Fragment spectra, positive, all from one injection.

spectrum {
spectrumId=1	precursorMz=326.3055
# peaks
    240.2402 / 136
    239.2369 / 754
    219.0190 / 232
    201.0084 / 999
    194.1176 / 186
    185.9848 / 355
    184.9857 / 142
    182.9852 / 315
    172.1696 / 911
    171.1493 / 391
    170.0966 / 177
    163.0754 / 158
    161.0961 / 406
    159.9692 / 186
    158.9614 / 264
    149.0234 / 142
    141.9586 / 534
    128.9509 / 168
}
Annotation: Best ion formula, uncertain: C20H40NO2+.

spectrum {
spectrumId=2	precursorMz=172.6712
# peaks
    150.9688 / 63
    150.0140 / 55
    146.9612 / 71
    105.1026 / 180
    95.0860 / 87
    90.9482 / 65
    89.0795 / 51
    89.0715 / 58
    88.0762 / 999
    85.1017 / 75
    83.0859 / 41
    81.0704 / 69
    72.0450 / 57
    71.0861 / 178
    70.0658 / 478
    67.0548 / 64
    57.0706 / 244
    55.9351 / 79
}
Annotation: No confident match or formula. CE 30.

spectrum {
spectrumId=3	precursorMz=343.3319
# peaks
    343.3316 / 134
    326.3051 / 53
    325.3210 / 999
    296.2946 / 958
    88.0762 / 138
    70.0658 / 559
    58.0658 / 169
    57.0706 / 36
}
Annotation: Ion C20H43N2O2+, likely [M+H]+ of C20H42N2O2; structure open. CE 30.

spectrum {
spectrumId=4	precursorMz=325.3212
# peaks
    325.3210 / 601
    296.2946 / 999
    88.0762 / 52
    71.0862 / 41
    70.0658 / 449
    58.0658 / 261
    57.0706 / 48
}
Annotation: Best ion formula, uncertain: C20H41N2O+. CE 30.

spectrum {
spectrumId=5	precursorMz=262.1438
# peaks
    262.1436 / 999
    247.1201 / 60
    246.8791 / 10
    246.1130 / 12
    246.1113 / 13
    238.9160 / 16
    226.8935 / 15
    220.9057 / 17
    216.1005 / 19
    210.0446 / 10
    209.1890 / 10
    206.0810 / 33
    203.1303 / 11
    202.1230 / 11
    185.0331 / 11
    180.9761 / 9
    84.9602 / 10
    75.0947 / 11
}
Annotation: Best ion formula, uncertain: C15H20NO3+. CE 30.

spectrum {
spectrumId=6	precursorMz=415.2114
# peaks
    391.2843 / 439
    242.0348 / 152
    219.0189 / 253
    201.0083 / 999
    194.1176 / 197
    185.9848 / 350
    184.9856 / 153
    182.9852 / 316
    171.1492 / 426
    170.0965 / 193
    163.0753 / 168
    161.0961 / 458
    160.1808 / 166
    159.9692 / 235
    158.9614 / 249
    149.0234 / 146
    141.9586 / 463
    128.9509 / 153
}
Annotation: Best ion formula, uncertain: C24H31O6+. This scan alone may not settle the call. Some main peaks are unassigned, so the spectrum may be mixed.

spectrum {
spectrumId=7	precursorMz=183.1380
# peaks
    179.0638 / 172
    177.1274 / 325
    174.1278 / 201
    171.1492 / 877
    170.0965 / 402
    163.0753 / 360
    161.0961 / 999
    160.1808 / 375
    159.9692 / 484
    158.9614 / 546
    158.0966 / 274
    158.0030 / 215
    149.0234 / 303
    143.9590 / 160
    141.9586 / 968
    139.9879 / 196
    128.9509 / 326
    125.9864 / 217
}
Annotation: Best ion formula, uncertain: C11H19O2+. Some main peaks are unassigned, so the spectrum may be mixed.

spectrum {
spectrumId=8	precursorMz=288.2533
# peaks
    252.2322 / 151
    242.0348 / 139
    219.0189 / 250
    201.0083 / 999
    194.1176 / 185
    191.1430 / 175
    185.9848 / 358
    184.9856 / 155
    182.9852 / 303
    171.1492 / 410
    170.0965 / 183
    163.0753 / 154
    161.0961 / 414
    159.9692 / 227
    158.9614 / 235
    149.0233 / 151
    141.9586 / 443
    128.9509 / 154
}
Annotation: Ion formula C16H34NO3+; adduct and structure open. This scan alone may not settle the call. Some main peaks are unassigned, so the spectrum may be mixed.

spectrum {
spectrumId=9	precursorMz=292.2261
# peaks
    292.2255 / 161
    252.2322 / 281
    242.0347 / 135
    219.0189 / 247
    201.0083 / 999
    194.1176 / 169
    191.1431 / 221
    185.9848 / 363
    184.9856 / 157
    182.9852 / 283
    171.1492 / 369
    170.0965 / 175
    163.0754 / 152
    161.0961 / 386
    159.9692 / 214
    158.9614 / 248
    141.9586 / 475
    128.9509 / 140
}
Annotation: Unknown.

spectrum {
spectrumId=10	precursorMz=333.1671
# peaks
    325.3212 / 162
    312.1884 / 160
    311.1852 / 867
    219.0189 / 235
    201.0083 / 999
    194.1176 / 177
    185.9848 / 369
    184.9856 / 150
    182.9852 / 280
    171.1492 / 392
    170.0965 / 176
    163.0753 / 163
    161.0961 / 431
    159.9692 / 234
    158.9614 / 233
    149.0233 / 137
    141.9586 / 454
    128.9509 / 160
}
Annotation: By mass alone: 170.0965 C12H12N+.

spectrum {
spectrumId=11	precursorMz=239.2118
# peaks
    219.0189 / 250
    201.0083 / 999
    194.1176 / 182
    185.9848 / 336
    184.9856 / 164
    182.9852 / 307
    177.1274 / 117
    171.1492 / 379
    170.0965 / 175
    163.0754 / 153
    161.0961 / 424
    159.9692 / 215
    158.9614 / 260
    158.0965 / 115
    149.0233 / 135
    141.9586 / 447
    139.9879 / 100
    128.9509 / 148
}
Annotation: Precursor loses C5H8 to 171.1492.

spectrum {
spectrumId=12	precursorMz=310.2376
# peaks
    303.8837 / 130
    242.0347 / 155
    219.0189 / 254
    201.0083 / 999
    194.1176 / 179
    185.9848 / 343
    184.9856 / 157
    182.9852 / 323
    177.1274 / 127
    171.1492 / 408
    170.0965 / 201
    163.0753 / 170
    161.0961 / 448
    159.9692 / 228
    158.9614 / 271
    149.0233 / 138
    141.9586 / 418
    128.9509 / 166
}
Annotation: Ion formula C18H32NO3+; adduct and structure open. This scan alone may not settle the call. Some main peaks are unassigned, so the spectrum may be mixed.

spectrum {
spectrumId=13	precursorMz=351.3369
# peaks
    351.3367 / 965 <C22H43N2O+ (precursor)>
    322.3318 / 33
    322.3100 / 999
    171.1199 / 32
    154.1224 / 36
    97.1016 / 57 <C7H13+>
    88.0762 / 65 <C4H10NO+>
    84.0449 / 44 <C4H6NO+>
    83.0860 / 50 <C6H11+>
    71.0862 / 35
    70.0658 / 678 <C4H8N+>
    69.0705 / 67 <C5H9+>
    58.0658 / 333 <C3H8N+>
    57.0705 / 43 <C4H9+>
    55.0549 / 35
}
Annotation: Ion formula C22H43N2O+; adduct and structure open. CE 30.

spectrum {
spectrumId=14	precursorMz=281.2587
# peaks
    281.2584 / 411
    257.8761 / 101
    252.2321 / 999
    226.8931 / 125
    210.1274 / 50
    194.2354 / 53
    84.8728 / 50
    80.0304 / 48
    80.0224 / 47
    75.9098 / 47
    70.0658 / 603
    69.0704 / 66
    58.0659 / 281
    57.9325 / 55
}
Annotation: By mass alone: 70.0658 C4H8N+, 69.0704 C5H9+. CE 30.

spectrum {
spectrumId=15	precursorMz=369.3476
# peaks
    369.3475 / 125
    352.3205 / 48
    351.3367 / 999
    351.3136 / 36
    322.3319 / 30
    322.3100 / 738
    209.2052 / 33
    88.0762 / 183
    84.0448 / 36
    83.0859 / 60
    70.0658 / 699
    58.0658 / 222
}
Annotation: Ion formula C22H45N2O2+; adduct and structure open. CE 30.
